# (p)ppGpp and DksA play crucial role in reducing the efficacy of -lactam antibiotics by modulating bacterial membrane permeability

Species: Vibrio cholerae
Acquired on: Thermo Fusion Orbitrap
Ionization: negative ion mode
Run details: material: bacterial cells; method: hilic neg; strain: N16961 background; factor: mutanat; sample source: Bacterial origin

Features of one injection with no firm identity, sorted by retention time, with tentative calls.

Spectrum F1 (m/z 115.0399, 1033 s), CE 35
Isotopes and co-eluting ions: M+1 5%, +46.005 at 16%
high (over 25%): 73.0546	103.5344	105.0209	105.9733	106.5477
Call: Best ion formula, uncertain: C5H7O3-. Some main peaks are unassigned, so the spectrum may be mixed.

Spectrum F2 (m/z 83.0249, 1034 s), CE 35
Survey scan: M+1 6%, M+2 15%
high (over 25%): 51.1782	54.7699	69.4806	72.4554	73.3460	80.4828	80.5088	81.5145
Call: Best ion formula, uncertain: C3H3N2O-. This scan alone may not settle the call. Some main peaks are unassigned, so the spectrum may be mixed.

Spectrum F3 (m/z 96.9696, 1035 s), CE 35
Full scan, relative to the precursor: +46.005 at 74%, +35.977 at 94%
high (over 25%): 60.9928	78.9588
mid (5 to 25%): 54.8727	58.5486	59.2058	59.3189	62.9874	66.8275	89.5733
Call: Losses from the precursor: H2O to 78.9588, HCl to 60.9928. Composition CH2ClO3-; not identified further. This scan alone may not settle the call.

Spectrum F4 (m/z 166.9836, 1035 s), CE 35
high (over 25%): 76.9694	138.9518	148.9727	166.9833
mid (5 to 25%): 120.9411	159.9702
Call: Reads as inorganic or metal-containing ion.

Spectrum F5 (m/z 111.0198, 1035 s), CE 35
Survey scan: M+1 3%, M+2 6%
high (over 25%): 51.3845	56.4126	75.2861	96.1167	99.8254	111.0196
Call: Best ion formula, uncertain: C4H3N2O2-. This scan alone may not settle the call. Some main peaks are unassigned, so the spectrum may be mixed.

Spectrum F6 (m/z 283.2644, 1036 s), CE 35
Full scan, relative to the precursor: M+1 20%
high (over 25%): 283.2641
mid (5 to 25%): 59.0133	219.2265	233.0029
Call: Ion C18H35O2-, likely [M-H]- of C18H36O2; structure open.

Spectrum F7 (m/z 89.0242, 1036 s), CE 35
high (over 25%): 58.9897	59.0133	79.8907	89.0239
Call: Losses from the precursor: CH2O to 59.0133. Composition C3H5O3-; not identified further. May be an in-source fragment.

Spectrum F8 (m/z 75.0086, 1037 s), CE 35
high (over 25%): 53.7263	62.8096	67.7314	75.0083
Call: Best ion formula, uncertain: C2H3O3-. May be an in-source fragment.

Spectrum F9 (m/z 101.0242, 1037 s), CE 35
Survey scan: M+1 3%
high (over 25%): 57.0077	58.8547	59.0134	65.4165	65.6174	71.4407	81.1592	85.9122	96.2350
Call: Losses from the precursor: C2H2O to 59.0134. Ion C4H5O3-, likely [M-H]- of C4H6O3; structure open. Some main peaks are unassigned, so the spectrum may be mixed.

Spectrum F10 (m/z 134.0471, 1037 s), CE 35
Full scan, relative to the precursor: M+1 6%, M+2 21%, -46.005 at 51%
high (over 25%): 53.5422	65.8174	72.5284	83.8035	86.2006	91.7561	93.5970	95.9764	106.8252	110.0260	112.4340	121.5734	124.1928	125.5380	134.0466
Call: Best ion formula, uncertain: C5H4N5-. This scan alone may not settle the call. Some main peaks are unassigned, so the spectrum may be mixed.

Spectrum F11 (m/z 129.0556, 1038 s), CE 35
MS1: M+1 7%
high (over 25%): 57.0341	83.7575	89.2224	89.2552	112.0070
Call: Composition C6H9O3-; not identified further. This scan alone may not settle the call. Some main peaks are unassigned, so the spectrum may be mixed.

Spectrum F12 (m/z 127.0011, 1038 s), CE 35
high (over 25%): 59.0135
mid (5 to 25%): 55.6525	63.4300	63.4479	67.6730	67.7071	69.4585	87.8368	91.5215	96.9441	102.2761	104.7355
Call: Composition C3H4NaO4-; not identified further. This ion alone may not settle the call. Some main peaks are unassigned, so the spectrum may be mixed.

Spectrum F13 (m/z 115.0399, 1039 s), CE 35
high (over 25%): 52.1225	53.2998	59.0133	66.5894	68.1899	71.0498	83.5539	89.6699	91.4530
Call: Losses from the precursor: CO2 to 71.0498. Fragment formulas: 71.0498 C4H7O-, 59.0133 C2H3O2-. Ion C5H7O3-, likely [M-H]- of C5H8O3; structure open. Some main peaks are unassigned, so the spectrum may be mixed. The spectrum may be mixed.

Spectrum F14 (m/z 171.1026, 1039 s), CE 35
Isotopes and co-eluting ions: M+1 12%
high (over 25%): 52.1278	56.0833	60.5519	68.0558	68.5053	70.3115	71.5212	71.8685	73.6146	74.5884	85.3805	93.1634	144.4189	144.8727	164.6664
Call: Best ion formula, uncertain: C9H15O3-. Some main peaks are unassigned, so the spectrum may be mixed.

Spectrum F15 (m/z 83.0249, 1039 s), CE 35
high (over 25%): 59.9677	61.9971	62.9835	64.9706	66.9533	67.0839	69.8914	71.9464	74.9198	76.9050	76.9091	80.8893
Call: Best ion formula, uncertain: C3H3N2O-. This scan alone may not settle the call. Some main peaks are unassigned, so the spectrum may be mixed.

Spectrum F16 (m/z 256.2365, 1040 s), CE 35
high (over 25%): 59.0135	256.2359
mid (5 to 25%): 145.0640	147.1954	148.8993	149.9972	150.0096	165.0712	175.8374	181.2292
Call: Ion C16H31O2-, likely [M-H]- of C16H32O2; structure open. The selected precursor is its M+1 isotope peak.

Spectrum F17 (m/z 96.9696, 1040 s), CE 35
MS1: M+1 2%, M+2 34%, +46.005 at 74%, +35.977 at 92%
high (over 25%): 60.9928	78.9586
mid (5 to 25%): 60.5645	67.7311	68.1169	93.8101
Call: Losses from the precursor: H2O to 78.9586, HCl to 60.9928. Composition CH2ClO3-; not identified further. This scan alone may not settle the call.

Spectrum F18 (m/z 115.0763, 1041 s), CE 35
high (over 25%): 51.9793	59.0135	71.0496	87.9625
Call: Losses from the precursor: C4H8 to 59.0135. Ion C6H11O2-, likely [M-H]- of C6H12O2; structure open. The spectrum may be mixed.
Candidates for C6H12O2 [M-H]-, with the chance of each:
3,3-dimethylbutyric acid, CC(C)(C)CC(=O)O, p=25%
CCC(C)CC(=O)O, p=9%
2-ethylbutyric acid, CCC(CC)C(=O)O, p=7%
1-hydroxy-4-methylpentan-2-one, CC(C)CC(=O)CO, p=3%
not listed, p=56%

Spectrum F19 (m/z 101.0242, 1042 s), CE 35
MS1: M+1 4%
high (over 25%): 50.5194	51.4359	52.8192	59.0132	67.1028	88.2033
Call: Losses from the precursor: C2H2O to 59.0132. Composition C4H5O3-; not identified further. This scan alone may not settle the call. Some main peaks are unassigned, so the spectrum may be mixed.
